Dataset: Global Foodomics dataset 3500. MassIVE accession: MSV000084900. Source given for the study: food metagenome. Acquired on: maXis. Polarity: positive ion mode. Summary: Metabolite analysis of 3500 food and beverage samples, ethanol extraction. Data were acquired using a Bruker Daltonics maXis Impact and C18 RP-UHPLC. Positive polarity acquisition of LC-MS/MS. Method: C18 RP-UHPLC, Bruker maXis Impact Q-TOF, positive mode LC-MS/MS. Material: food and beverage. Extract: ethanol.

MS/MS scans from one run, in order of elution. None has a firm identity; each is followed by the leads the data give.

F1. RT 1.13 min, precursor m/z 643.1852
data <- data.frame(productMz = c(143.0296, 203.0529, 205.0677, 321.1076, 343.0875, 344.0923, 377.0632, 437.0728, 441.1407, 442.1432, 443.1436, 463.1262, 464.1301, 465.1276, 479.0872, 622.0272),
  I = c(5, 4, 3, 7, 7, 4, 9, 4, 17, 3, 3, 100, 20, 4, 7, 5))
Formula candidates: C20H39N2O19S+ 0.11.

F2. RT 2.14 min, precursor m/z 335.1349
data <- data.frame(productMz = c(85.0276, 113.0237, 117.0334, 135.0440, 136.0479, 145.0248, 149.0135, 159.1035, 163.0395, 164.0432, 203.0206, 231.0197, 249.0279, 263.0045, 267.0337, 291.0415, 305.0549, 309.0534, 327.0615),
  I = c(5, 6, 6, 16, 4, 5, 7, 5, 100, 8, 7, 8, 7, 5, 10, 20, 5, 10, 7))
Formula candidates: C15H19N4O5+ 0.13. By mass alone: 113.0237 C5H5O3+.

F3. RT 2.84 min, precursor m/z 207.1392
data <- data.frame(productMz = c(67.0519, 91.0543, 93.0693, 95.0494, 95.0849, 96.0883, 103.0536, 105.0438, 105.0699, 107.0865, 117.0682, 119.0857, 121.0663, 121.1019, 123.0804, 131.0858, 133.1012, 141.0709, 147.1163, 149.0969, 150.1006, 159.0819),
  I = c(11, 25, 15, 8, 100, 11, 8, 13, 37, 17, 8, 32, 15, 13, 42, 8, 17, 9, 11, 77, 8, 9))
Ion C13H19O2+, likely [M+H]+ of C13H18O2; structure open. (p = 0.81).
Annotated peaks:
- m/z 91.0543 C7H7+
- m/z 93.0693 C7H9+
- m/z 95.0494 C6H7O+
- m/z 95.0849 C7H11+
- m/z 103.0536 C8H7+
- m/z 105.0699 C8H9+
- m/z 107.0865 C8H11+
- m/z 119.0857 C9H11+ (loss of C4H8O2)
- m/z 121.1019 C9H13+ (loss of C4H6O2)
- m/z 123.0804 C8H11O+ (loss of C5H8O)
- m/z 131.0858 C10H11+ (loss of C3H8O2)
- m/z 133.1012 C10H13+ (loss of C3H6O2)
- m/z 141.0709 C11H9+ (loss of C2H10O2)
- m/z 147.1163 C11H15+ (loss of C2H4O2)
- m/z 149.0969 C10H13O+ (loss of C3H6O)
- m/z 159.0819 C11H11O+ (loss of C2H8O)
Structure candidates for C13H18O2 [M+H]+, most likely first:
- 0.06 4-Oxo-b-ionone, CC(=O)C=CC1=C(C)C(=O)CCC1(C)C
- 0.04 3,5,5-trimethyl-4-[(E)-3-oxobut-1-enyl]cyclohex-3-en-1-one, CC(=O)C=CC1=C(C)CC(=O)CC1(C)C
- 0.90 other

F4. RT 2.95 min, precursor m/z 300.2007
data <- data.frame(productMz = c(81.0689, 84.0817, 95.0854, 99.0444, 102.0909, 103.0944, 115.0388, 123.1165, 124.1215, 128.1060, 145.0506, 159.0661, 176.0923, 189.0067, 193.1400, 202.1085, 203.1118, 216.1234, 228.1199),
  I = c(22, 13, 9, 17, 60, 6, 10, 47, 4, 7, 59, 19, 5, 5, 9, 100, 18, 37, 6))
Likely magnesium adduct ion: MgC12H31NO4Na+. (p = 0.56)

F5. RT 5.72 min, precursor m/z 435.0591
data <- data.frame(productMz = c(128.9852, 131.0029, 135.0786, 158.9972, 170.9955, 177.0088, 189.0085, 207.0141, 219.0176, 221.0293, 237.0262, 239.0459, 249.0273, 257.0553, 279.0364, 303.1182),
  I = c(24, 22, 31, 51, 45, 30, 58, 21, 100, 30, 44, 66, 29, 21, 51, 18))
Reads as metal adduct ion. (p = 0.52)

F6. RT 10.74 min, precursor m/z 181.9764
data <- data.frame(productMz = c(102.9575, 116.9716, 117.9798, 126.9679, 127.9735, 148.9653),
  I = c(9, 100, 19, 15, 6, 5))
Reads as inorganic or metal-containing ion. (p = 0.80)
